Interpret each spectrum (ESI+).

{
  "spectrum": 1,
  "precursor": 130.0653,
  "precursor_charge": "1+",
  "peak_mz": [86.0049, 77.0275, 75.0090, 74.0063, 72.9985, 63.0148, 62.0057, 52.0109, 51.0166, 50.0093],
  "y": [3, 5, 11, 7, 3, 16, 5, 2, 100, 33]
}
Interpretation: Best ion formula, uncertain: C9H8N+. Much of the strong signal is not assigned to this ion. Observed at 1.2 min.

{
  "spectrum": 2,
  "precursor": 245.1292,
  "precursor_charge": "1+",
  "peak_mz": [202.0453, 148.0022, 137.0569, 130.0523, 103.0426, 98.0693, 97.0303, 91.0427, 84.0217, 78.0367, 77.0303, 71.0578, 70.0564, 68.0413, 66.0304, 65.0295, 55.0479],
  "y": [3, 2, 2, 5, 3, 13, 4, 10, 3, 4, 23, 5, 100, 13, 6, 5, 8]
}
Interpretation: Best ion formula, uncertain: C14H17N2O2+. This scan alone may not settle the call. Much of the strong signal is not assigned to this ion. Observed at 1.2 min.

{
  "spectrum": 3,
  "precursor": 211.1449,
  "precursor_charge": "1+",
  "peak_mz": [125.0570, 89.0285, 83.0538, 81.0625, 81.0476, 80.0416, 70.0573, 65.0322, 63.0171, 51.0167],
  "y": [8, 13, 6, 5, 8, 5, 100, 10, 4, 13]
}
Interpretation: Best ion formula, uncertain: C11H19N2O2+. This scan alone may not settle the call. Much of the strong signal is not assigned to this ion. Observed at 1.2 min.

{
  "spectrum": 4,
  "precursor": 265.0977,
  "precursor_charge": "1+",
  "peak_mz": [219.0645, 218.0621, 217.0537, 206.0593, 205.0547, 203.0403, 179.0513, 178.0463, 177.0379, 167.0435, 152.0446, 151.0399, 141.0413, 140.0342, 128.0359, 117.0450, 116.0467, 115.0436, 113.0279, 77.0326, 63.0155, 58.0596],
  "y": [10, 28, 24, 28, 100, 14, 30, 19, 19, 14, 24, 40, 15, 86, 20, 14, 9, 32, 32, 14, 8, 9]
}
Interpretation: Best ion formula, uncertain: C16H13N2O2+. This scan alone may not settle the call. Much of the strong signal is not assigned to this ion. Observed at 1.2 min.

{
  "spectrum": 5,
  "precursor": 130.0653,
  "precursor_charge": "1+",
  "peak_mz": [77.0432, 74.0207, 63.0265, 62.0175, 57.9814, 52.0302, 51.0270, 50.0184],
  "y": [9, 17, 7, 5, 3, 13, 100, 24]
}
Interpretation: Composition C9H8N+; not identified further. Much of the strong signal is not assigned to this ion. Observed at 1.2 min.

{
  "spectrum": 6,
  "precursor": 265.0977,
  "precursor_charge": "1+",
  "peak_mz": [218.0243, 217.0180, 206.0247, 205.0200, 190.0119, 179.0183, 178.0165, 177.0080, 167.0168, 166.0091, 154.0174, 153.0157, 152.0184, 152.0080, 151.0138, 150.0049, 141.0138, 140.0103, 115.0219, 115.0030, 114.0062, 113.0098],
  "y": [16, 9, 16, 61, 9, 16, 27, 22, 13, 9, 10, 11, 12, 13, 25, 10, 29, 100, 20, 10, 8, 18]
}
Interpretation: Best ion formula, uncertain: C16H13N2O2+. This scan alone may not settle the call. Much of the strong signal is not assigned to this ion. Observed at 1.3 min.

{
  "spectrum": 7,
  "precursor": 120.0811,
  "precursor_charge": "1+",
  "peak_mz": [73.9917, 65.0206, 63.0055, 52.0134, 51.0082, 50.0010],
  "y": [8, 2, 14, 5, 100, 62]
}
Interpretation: Composition C8H10N+; not identified further. This scan alone may not settle the call. Much of the strong signal is not assigned to this ion. Observed at 1.3 min.

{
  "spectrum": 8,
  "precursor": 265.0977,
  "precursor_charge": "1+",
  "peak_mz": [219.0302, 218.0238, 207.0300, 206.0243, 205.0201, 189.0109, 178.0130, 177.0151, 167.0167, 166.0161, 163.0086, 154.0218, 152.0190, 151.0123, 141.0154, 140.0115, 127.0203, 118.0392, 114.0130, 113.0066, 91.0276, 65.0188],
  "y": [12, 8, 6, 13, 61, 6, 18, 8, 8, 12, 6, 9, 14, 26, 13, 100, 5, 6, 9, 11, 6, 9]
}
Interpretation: Best ion formula, uncertain: C16H13N2O2+. This scan alone may not settle the call. Much of the strong signal is not assigned to this ion. Observed at 1.3 min.

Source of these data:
Sample origin: Antarctic bacteria
Instrument: Agilent QTOF
Data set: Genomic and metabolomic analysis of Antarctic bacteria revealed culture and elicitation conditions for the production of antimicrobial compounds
Keywords: Metabolome, Antarctic, Bacteria
